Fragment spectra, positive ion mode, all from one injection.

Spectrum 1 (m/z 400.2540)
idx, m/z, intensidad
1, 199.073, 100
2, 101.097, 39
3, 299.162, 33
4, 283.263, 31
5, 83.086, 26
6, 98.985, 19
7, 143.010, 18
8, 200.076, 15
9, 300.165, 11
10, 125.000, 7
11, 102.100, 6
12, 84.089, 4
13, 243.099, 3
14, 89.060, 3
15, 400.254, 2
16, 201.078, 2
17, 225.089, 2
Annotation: [M+H]+ of C18H39O7P; best candidate, uncertain: Tri(butoxyethyl)phosphate, CCCCOCCOP(=O)(OCCOCCCC)OCCOCCCC. Likely class: Organic phosphoric acids and derivatives. The selected precursor is its M+1 isotope peak. Estimated probability 0.54. RT = 320 s

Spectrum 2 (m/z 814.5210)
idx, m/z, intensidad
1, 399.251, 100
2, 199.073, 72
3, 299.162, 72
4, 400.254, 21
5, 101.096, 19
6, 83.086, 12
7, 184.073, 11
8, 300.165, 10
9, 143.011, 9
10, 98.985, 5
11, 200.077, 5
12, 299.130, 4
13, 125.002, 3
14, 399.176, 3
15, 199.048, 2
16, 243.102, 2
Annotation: Likely Tri(butoxyethyl)phosphate, CCCCOCCOP(=O)(OCCOCCCC)OCCOCCCC (C18H39O7P, [2M+NH4]+). Another ion of the same compound would help confirm this. Estimated probability 0.85. RT = 321 s.
Peaks:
- 83.086 C6H11+
- 98.985 H4O4P+
- 101.096 C6H13O+ (*CCOCCCC)
- 143.011 C2H8O5P+
- 184.073 C5H15NO4P+
- 199.073 C6H16O5P+
- 299.162 C12H28O6P+ (*OP(=O)(OCCOCCCC)OCCOCCCC)
- 399.251 C18H40O7P+

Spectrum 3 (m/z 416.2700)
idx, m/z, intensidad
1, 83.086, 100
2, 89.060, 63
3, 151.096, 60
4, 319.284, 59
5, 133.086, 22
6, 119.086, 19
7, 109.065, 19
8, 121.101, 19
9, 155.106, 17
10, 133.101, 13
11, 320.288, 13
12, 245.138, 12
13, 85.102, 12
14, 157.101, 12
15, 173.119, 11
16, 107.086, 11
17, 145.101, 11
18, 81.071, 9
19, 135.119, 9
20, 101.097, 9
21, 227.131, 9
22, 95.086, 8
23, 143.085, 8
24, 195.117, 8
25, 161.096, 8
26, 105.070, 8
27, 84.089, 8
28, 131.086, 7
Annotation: [M+NH4]+ of C18H38O7S; a weak lead is 2-[2-(2-dodecoxyethoxy)ethoxy]ethyl hydrogen sulfate, CCCCCCCCCCCCOCCOCCOCCOS(=O)(=O)O or something close to it. This scan alone may not settle the call. Estimated probability 0.54. RT = 321 s.
Peaks:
- 81.071 C6H9+
- 83.086 C6H11+
- 85.102 C6H13+
- 89.060 C4H9O2+
- 95.086 C7H11+
- 101.097 C6H13O+
- 105.070 C8H9+
- 107.086 C8H11+
- 109.065 C7H9O+
- 119.086 C9H11+
- 121.101 C9H13+
- 131.086 C10H11+
- 133.086 C6H13O3+
- 133.101 C10H13+
- 143.085 C11H11+
- 145.101 C11H13+
- 151.096 C6H15O4+
- 155.106 C9H15O2+
- 157.101 C12H13+
- 161.096 C11H13O+
- 173.119 C12H15N+•
- 195.117 C15H15+
- 319.284 C18H39O4+
Structure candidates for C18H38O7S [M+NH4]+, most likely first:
- 0.54 2-[2-(2-dodecoxyethoxy)ethoxy]ethyl hydrogen sulfate, CCCCCCCCCCCCOCCOCCOCCOS(=O)(=O)O
- 0.46 none of these

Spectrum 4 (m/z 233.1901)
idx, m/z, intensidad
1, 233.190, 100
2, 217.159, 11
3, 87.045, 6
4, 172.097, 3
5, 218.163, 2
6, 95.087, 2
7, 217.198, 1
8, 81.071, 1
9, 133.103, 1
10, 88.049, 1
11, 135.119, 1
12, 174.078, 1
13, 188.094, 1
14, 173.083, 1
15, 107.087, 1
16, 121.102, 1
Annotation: Ion formula C16H25O+; adduct and structure open. RT = 321 s

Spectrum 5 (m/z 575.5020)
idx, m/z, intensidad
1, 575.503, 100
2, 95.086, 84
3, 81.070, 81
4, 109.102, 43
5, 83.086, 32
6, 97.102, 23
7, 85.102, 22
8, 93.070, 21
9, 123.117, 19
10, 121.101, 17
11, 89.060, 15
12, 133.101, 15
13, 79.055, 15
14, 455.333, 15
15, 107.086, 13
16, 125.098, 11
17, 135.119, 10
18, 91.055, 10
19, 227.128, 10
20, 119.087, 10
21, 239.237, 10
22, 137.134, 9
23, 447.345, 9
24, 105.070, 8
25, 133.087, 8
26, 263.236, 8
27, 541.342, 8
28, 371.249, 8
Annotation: Ion formula probably C37H67O4+. This spectrum alone may not be enough to confirm it. Estimated probability 0.60. RT = 321 s.
Peaks:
- 79.055 C6H7+
- 81.070 C6H9+
- 83.086 C6H11+
- 85.102 C6H13+
- 91.055 C7H7+
- 93.070 C7H9+
- 95.086 C7H11+
- 97.102 C7H13+
- 105.070 C8H9+
- 107.086 C8H11+
- 109.102 C8H13+
- 121.101 C9H13+
- 123.117 C9H15+
- 133.101 C10H13+
- 227.128 C12H19O4+
- 239.237 C16H31O+
- 263.236 C18H31O+
- 575.503 C37H67O4+ (precursor)

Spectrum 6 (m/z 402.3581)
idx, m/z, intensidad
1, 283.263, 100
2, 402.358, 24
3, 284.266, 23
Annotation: [M]+ of C23H48NO4; probably 2-hexadecanoyloxyethyl-bis(2-hydroxyethyl)-methylazanium, CCCCCCCCCCCCCCCC(=O)OCC[N+](C)(CCO)CCO or a near isomer. Estimated probability 0.70. RT = 322 s.
Peaks:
- 283.263 C18H35O2+
- 402.358 C23H48NO4+ (precursor)
Structure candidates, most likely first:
- 0.70 2-hexadecanoyloxyethyl-bis(2-hydroxyethyl)-methylazanium, CCCCCCCCCCCCCCCC(=O)OCC[N+](C)(CCO)CCO as [M]+
- 0.05 2-[2-[2-(methylamino)ethoxy]ethoxy]ethyl hexadecanoate, CCCCCCCCCCCCCCCC(=O)OCCOCCOCCNC as [M+H]+
- 0.25 none of these

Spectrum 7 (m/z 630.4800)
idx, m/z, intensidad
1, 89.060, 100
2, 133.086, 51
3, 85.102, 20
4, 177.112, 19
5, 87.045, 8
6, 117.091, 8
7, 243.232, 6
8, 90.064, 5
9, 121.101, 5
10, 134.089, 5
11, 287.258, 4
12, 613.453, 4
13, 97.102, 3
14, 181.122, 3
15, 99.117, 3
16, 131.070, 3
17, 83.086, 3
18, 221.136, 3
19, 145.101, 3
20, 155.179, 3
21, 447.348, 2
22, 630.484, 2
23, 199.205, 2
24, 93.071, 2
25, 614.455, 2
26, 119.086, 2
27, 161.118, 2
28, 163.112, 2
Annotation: [M+NH4]+ of C31H64O11; a weak lead is CCCCCCCCCCCOCCOCCOCCOCCOCCOCCOCCOCCOCCOCCO or something close to it. Likely class: Organooxygen compounds. Estimated probability 0.57. RT = 322 s.
Peaks:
- 85.102 C6H13+
- 87.045 C4H7O2+
- 89.060 C4H9O2+
- 117.091 C6H13O2+
- 121.101 C9H13+
- 133.086 C6H13O3+
- 177.112 C8H17O4+
- 243.232 C15H31O2+
- 287.258 C17H35O3+
- 630.484 C31H68NO11+ (precursor)
Structure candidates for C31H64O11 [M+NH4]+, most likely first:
- 0.57 CCCCCCCCCCCOCCOCCOCCOCCOCCOCCOCCOCCOCCOCCO
- 0.43 none of these

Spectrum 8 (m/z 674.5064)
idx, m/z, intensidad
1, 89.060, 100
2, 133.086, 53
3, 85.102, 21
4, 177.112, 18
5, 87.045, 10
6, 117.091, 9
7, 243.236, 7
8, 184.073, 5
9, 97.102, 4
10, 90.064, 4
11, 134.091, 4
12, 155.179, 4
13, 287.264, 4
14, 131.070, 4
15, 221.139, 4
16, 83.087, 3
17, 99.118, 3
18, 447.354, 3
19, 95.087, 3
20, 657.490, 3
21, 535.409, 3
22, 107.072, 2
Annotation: [M+NH4]+ of C33H68O12; a weak lead is CCCCCCCCCCCOCCOCCOCCOCCOCCOCCOCCOCCOCCOCCOCCO or something close to it. Likely class: Organooxygen compounds. Estimated probability 0.62. RT = 322 s.
Peaks:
- 85.102 C6H13+
- 87.045 C4H7O2+
- 89.060 C4H9O2+
- 97.102 C7H13+
- 117.091 C6H13O2+
- 133.086 C6H13O3+
- 177.112 C8H17O4+
Structure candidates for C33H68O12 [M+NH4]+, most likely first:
- 0.62 CCCCCCCCCCCOCCOCCOCCOCCOCCOCCOCCOCCOCCOCCOCCO
- 0.38 none of these

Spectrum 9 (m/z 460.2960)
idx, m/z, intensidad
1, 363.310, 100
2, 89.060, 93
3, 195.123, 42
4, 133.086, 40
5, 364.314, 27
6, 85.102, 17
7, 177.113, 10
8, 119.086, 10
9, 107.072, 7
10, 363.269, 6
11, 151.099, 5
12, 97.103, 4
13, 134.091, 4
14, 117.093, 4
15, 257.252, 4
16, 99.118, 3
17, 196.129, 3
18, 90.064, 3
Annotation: [M+NH4]+ of C20H42O8S; probably CCCCCCCCCCCCOCCOCCOCCOCCOS(=O)(=O)O or a near isomer. Estimated probability 0.74. RT = 322 s.
Peaks:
- 85.102 C6H13+
- 89.060 C4H9O2+
- 119.086 C9H11+
- 133.086 C6H13O3+
- 177.113 C8H17O4+
- 195.123 C8H19O5+
- 363.310 C20H43O5+
Structure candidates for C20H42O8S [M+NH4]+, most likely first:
- 0.74 CCCCCCCCCCCCOCCOCCOCCOCCOS(=O)(=O)O
- 0.26 none of these

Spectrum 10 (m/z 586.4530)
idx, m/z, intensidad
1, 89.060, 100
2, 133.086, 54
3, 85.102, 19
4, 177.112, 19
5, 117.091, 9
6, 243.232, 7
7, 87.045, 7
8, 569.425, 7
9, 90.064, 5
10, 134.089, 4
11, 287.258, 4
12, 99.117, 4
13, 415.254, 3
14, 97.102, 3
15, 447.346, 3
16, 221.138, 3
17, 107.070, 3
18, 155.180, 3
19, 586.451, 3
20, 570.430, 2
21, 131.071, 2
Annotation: [M+NH4]+ of C29H60O10; a weak lead is CCCCCCCCCCCOCCOCCOCCOCCOCCOCCOCCOCCOCCO or something close to it. Likely class: Organooxygen compounds. Estimated probability 0.60. RT = 323 s.
Peaks:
- 85.102 C6H13+
- 87.045 C4H7O2+
- 89.060 C4H9O2+
- 117.091 C6H13O2+
- 133.086 C6H13O3+
- 177.112 C8H17O4+
- 243.232 C15H31O2+
- 569.425 C29H61O10+
- 586.451 C29H64NO10+ (precursor)
Structure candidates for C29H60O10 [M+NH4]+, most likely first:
- 0.60 CCCCCCCCCCCOCCOCCOCCOCCOCCOCCOCCOCCOCCO
- 0.40 none of these

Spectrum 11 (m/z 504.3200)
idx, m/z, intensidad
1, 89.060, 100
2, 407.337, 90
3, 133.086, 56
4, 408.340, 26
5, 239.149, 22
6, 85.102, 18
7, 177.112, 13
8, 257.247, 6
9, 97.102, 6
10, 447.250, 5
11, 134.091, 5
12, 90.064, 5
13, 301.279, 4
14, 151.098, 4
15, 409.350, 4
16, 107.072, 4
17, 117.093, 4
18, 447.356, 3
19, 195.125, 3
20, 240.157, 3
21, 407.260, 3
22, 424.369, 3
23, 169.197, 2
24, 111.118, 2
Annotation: [M+NH4]+ of C22H46O9S; probably C12-alkyl-5-ethoxy-sulfate, CCCCCCCCCCCCOCCOCCOCCOCCOCCOS(=O)(=O)O or a near isomer. Likely class: Organic sulfuric acids and derivatives. Estimated probability 0.73. RT = 323 s.
Peaks:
- 85.102 C6H13+
- 89.060 C4H9O2+
- 97.102 C7H13+
- 133.086 C6H13O3+
- 177.112 C8H17O4+
- 239.149 C10H23O6+
- 257.247 C16H33O2+
- 407.337 C22H47O6+
Structure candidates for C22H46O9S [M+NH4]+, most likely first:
- 0.73 C12-alkyl-5-ethoxy-sulfate, CCCCCCCCCCCCOCCOCCOCCOCCOCCOS(=O)(=O)O
- 0.27 none of these

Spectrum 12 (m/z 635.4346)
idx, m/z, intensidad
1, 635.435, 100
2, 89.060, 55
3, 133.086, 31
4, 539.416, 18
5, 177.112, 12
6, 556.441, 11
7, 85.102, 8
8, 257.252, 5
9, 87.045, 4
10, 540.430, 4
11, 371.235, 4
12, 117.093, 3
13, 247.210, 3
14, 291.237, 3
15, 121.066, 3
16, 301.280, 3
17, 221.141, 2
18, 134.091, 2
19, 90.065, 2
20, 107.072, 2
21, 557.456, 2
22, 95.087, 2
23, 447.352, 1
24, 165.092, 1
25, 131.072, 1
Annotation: [M+Na]+ of C31H64O11; a weak lead is CCCCCCCCCCCOCCOCCOCCOCCOCCOCCOCCOCCOCCOCCO or something close to it. Likely class: Organooxygen compounds. Another ion of the same compound would help confirm this. Estimated probability 0.55. RT = 323 s.
Peaks:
- 85.102 C6H13+
- 89.060 C4H9O2+
- 133.086 C6H13O3+
- 177.112 C8H17O4+
- 539.416 C28H59O9+
- 635.435 C31H64NaO11+ (precursor)

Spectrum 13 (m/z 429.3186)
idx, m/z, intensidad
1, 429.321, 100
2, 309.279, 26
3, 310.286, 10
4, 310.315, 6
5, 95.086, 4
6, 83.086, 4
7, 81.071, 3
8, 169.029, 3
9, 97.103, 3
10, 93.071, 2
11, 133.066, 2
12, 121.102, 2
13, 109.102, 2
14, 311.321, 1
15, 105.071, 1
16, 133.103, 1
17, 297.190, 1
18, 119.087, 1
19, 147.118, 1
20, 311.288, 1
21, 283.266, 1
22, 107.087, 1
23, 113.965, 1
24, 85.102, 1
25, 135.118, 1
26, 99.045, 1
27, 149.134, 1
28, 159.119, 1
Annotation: [M+Na]+ of C22H46O6; a weak lead is Laureth-5, CCCCCCCCCCCCOCCOCCOCCOCCOCCO or something close to it. Another ion of the same compound would help confirm this. Estimated probability 0.57. RT = 323 s.
Peaks:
- 83.086 C6H11+
- 95.086 C7H11+
- 121.102 C9H13+
- 309.279 C20H37O2+
- 429.321 C22H46NaO6+ (precursor)

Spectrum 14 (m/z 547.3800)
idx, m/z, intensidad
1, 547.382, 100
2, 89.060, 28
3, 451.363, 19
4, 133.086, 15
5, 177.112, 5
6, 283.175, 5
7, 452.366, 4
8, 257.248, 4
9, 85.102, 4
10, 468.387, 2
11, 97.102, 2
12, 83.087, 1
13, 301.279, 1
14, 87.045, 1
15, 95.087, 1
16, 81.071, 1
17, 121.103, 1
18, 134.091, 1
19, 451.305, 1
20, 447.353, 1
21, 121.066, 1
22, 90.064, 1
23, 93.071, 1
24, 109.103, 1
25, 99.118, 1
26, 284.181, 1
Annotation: Ion C27H56NaO9+, likely [M+Na]+ of C27H56O9; structure open. Another ion of the same compound would help confirm this. Estimated probability 0.76. RT = 324 s.
Peaks:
- 85.102 C6H13+
- 89.060 C4H9O2+
- 97.102 C7H13+
- 133.086 C6H13O3+
- 177.112 C8H17O4+
- 257.248 C16H33O2+
- 283.175 C12H27O7+
- 451.363 C24H51O7+
- 547.382 C27H56NaO9+ (precursor)

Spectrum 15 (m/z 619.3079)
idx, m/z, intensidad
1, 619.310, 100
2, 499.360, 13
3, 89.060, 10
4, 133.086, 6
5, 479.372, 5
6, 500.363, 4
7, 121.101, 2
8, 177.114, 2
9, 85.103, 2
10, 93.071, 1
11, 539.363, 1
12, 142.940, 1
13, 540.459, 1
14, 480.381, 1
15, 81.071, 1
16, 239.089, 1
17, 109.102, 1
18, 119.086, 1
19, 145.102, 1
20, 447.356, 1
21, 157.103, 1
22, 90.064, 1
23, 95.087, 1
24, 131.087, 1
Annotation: Low-mass fragments fit 121.101 C9H13+, 119.086 C9H11+, 89.060 C4H9O2+. No confident formula. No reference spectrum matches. RT = 324 s

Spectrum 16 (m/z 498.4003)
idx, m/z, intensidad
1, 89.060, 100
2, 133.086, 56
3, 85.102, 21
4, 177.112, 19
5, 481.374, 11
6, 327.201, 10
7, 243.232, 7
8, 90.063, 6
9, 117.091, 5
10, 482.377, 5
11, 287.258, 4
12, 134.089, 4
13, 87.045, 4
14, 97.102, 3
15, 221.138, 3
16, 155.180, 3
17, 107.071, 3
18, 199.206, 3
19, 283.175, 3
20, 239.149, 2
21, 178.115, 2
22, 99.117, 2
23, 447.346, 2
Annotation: [M+NH4]+ of C25H52O8; a weak lead is CCCCCCCCCCCOCCOCCOCCOCCOCCOCCOCCO or something close to it. Estimated probability 0.56. RT = 324 s.
Peaks:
- 85.102 C6H13+
- 89.060 C4H9O2+
- 117.091 C6H13O2+
- 133.086 C6H13O3+
- 177.112 C8H17O4+
- 243.232 C15H31O2+
- 327.201 C14H31O8+
- 481.374 C25H53O8+
Structure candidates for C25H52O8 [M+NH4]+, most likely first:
- 0.56 CCCCCCCCCCCOCCOCCOCCOCCOCCOCCOCCO
- 0.44 none of these

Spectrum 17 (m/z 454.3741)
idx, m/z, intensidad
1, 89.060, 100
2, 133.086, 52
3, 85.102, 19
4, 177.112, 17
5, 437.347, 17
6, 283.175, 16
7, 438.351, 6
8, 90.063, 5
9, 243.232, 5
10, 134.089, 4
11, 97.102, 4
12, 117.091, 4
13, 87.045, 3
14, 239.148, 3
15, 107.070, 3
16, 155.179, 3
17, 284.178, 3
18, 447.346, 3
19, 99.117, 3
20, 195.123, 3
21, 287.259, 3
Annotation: [M+NH4]+ of C23H48O7; a weak lead is CCCCCCCCCCCOCCOCCOCCOCCOCCOCCO or something close to it. Likely class: Organooxygen compounds. Estimated probability 0.66. RT = 324 s.
Peaks:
- 85.102 C6H13+
- 89.060 C4H9O2+
- 133.086 C6H13O3+
- 177.112 C8H17O4+
- 243.232 C15H31O2+
- 283.175 C12H27O7+
- 437.347 C23H49O7+
Structure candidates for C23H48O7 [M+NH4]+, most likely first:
- 0.66 CCCCCCCCCCCOCCOCCOCCOCCOCCOCCO
- 0.34 none of these

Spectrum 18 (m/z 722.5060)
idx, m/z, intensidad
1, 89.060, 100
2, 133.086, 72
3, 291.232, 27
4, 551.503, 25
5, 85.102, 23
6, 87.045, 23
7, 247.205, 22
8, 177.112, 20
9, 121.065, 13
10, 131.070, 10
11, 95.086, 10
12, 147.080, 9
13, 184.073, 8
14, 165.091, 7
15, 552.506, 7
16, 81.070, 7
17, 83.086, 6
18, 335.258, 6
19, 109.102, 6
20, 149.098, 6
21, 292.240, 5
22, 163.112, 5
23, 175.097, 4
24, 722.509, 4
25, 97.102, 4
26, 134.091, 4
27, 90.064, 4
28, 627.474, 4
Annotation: [M+NH4]+ of C37H68O12; a weak lead is CCCCCCCCCc1ccc(OCCOCCOCCOCCOCCOCCOCCOCCOCCOCCOCCO)cc1 or something close to it. Likely class: Phenol ethers. Estimated probability 0.52. RT = 325 s.
Peaks:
- 81.070 C6H9+
- 83.086 C6H11+
- 85.102 C6H13+
- 87.045 C4H7O2+
- 89.060 C4H9O2+
- 95.086 C7H11+
- 97.102 C7H13+
- 109.102 C8H13+
- 121.065 C8H9O+
- 131.070 C6H11O3+
- 133.086 C6H13O3+
- 147.080 C10H11O+
- 163.112 C11H15O+
- 165.091 C10H13O2+
- 175.097 C8H15O4+
- 177.112 C8H17O4+
- 247.205 C17H27O+
- 291.232 C19H31O2+
- 335.258 C21H35O3+
- 551.503 C35H67O4+
- 722.509 C37H72NO12+ (precursor)
Structure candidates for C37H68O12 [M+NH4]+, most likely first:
- 0.34 CCCCCCCCCc1ccc(OCCOCCOCCOCCOCCOCCOCCOCCOCCOCCOCCO)cc1
- 0.09 CCCCCCC(C)(C)c1ccc(OCCOCCOCCOCCOCCOCCOCCOCCOCCOCCOCCO)cc1
- 0.04 CCC(C)CCC(CC)c1ccc(OCCOCCOCCOCCOCCOCCOCCOCCOCCOCCOCCO)cc1
- 0.53 none of these

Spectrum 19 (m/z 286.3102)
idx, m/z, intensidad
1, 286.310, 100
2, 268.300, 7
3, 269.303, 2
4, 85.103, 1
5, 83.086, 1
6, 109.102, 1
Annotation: [M+H]+ of C18H39NO; a weak lead is 1-aminooctadecan-4-ol, CCCCCCCCCCCCCCC(O)CCCN or something close to it. Estimated probability 0.53. RT = 326 s.
Peaks:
- 83.086 C6H11+
- 109.102 C8H13+
- 268.300 C18H38N+
- 286.310 C18H40NO+ (precursor)

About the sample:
Organism or sample type: Zea mays
Instrument: Q-Exactive
Study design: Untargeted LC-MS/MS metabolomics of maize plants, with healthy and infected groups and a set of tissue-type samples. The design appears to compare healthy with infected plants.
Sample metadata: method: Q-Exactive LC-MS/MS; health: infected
Dataset: 3D-Maize I
